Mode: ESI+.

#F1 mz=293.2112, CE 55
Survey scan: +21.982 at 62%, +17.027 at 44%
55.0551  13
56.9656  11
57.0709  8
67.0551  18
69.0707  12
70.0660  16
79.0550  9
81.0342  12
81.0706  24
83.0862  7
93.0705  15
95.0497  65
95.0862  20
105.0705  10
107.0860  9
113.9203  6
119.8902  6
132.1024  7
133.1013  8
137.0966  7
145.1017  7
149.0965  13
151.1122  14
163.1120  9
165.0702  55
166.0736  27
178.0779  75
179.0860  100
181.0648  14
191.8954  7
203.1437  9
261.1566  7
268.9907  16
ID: Small ions: 95.0862 C7H11+, 95.0497 C6H7O+, 81.0706 C6H9+. Retention 615 s.

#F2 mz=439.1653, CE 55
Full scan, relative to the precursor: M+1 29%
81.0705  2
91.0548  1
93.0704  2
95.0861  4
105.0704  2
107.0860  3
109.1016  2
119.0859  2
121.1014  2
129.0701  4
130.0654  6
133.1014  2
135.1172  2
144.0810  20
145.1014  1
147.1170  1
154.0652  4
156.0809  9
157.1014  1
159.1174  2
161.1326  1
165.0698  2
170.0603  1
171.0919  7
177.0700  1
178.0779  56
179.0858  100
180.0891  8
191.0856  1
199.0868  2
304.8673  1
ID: [M+H]+ of C27H22N2O4; a weak lead is O=C(O)C1Cc2c([nH]c3ccccc23)CN1C(=O)OCC1c2ccccc2-c2ccccc21 or something close to it. Confidence 0.50. Retention 613 s.
Candidates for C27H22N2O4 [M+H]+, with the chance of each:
  O=C(O)C1Cc2c([nH]c3ccccc23)CN1C(=O)OCC1c2ccccc2-c2ccccc21 (18%)
  O=C(O)C1c2[nH]c3ccccc3c2CCN1C(=O)OCC1c2ccccc2-c2ccccc21 (9%)
  other (73%)

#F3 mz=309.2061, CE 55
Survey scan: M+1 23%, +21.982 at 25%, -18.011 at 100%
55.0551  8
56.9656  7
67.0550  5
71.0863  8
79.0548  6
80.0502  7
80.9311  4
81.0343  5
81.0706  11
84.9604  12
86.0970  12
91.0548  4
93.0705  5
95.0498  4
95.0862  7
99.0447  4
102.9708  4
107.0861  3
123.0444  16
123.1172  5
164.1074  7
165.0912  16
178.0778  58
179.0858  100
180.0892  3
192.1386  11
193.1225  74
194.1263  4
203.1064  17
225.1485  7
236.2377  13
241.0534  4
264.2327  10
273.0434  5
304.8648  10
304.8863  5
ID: Small ions: 123.0444 C7H7O2+, 86.0970 C5H12N+, 81.0706 C6H9+. Retention 621 s.

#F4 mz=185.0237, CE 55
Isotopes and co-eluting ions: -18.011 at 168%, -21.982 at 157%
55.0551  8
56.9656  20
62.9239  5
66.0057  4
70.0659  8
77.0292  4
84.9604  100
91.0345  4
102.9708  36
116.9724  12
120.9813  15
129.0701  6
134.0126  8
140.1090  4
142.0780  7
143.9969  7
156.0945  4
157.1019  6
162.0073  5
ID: Reads as inorganic or metal-containing ion. Confidence 0.80. Retention 609 s.

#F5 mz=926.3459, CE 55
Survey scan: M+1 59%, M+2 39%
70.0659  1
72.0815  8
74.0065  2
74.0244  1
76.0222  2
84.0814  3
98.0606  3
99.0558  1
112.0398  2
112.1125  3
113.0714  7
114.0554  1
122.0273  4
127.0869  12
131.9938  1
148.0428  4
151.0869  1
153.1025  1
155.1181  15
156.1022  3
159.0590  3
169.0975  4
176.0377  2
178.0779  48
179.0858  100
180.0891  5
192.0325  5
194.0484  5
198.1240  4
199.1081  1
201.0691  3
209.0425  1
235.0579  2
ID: Small ions: 127.0869 C6H11N2O+, 113.0714 C5H9N2O+, 72.0815 C4H10N+. Retention 614 s.

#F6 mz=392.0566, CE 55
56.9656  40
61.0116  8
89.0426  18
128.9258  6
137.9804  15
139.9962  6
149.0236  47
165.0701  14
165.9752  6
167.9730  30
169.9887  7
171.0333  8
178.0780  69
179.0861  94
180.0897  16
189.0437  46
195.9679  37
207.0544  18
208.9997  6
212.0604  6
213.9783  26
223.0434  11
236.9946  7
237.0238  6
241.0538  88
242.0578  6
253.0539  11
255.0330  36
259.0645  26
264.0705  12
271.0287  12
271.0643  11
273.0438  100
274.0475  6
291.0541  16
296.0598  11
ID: Probably not a sample metabolite as such: calcium adduct ion, CaC12H20N2O8S+. Confidence 0.52. The spectrum may be mixed. Retention 618 s.

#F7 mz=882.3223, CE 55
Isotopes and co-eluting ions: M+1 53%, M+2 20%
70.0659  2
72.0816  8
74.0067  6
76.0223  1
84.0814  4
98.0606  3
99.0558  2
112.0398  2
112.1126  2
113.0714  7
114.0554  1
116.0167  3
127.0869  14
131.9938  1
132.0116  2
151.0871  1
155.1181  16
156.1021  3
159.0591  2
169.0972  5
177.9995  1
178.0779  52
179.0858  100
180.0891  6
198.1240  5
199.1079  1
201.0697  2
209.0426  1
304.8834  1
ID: Small ions: 127.0869 C6H11N2O+, 113.0714 C5H9N2O+, 72.0816 C4H10N+. Retention 615 s.

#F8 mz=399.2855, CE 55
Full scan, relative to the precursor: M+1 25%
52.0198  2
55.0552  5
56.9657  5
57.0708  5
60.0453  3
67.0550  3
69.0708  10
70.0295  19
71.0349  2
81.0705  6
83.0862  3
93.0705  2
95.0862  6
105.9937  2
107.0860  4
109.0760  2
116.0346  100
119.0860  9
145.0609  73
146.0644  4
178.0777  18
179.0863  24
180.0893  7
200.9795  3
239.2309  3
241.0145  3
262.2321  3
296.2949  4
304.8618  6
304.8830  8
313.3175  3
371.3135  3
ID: Small ions: 119.0860 C9H11+, 116.0346 C4H6NO3+, 70.0295 C3H4NO+. Retention 619 s.

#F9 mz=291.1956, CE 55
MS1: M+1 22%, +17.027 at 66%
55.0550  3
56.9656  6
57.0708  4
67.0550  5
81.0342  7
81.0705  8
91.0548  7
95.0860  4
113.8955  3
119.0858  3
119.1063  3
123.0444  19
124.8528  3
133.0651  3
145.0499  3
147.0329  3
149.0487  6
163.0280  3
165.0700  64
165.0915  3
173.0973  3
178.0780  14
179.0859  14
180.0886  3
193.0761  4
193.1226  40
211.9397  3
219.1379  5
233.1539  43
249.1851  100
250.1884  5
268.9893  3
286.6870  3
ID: Precursor loses C2H2O to 249.1851. C18H27O3+; most likely C18H26O3 as [M+H]+. No structure assigned. Retention 620 s.

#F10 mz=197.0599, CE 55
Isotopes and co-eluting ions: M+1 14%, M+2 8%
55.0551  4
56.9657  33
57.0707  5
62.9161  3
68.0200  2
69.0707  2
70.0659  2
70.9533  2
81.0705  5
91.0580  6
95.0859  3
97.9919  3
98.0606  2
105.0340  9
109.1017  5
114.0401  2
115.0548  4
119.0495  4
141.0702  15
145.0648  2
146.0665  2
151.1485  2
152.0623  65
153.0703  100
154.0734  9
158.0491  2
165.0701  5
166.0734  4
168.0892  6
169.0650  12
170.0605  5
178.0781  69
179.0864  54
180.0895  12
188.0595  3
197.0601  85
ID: Precursor loses CO to 169.0650, CO2 to 153.0703. Tentatively 6H-benzo[c]chromen-6-one, O=c1oc2ccccc2c2ccccc12 (C13H8O2, [M+H]+). Confidence 0.53. Retention 617 s.
Candidates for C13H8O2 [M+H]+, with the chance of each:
  6H-benzo[c]chromen-6-one, O=c1oc2ccccc2c2ccccc12 (53%)
  other (47%)

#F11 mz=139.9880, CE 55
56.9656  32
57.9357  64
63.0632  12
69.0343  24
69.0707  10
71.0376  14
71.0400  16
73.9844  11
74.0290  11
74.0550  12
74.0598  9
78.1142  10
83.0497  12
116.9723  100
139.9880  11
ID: Reads as inorganic or metal-containing ion. This scan alone may not settle the call. Confidence 0.78. Retention 612 s.

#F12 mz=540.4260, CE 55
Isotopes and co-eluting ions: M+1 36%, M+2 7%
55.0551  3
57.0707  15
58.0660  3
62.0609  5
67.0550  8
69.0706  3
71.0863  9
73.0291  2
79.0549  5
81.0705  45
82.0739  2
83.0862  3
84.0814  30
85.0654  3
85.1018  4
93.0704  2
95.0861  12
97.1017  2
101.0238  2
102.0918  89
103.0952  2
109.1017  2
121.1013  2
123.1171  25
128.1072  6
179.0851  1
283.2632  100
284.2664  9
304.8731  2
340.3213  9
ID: C31H58NO6+; most likely C31H57NO6 as [M+H]+. No structure assigned. Confidence 0.80. Retention 613 s.
Candidates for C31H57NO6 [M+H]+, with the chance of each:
  CCCCCCCCCCCCCCCC(=O)OCCN1C(C)(C)CC(OC(=O)CCC(=O)O)CC1(C)C (in silico) (18%)
  other (82%)

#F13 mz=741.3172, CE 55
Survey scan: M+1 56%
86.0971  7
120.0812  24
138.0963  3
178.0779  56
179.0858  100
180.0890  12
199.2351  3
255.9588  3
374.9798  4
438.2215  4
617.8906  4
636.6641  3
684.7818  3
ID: Small ions: 120.0812 C8H10N+, 86.0971 C5H12N+. Commonly read as 120.0812 (phenylalanine immonium), though other structures fit. Retention 612 s.

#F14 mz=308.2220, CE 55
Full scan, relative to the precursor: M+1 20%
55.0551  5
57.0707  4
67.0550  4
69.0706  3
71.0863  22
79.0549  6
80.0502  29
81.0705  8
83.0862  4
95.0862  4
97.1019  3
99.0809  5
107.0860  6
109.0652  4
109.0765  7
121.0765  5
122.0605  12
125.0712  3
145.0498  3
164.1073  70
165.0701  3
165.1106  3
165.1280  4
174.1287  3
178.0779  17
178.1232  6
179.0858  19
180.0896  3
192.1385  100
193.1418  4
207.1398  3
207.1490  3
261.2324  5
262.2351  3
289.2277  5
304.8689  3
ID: C18H30NO3+; most likely C18H29NO3 as [M+H]+. No structure assigned. Confidence 0.89. Retention 613 s.

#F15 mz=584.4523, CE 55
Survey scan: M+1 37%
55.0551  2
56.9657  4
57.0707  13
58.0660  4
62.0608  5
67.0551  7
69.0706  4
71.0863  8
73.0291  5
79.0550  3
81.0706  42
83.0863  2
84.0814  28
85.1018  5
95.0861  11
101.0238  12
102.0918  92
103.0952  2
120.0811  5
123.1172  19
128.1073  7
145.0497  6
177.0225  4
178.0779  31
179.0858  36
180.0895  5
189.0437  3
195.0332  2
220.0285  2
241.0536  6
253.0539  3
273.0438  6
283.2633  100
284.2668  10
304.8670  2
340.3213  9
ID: C33H62NO7+; most likely C33H61NO7 as [M+H]+. No structure assigned. Confidence 0.73. Retention 612 s.

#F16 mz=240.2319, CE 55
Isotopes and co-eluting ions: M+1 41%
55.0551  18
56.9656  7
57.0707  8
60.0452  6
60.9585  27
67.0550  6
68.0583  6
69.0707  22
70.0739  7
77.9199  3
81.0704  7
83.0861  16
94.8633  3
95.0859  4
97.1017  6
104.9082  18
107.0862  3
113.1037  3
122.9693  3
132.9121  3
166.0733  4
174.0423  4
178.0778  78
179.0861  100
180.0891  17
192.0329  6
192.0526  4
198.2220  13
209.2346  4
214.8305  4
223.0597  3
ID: Precursor loses C2H2O to 198.2220. Small ions: 83.0861 C6H11+, 81.0704 C6H9+, 57.0707 C4H9+. Retention 610 s.

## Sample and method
Species: Bacteroides fragilis
Instrument: Thermo Q-Exactive HF
Treatment: 13C-labelled inulin tracer
Strain: ATCC 25285
Material: microbial cells
Method: Fmoc-derivatization-LC-HRMS
Time: 24 h
Data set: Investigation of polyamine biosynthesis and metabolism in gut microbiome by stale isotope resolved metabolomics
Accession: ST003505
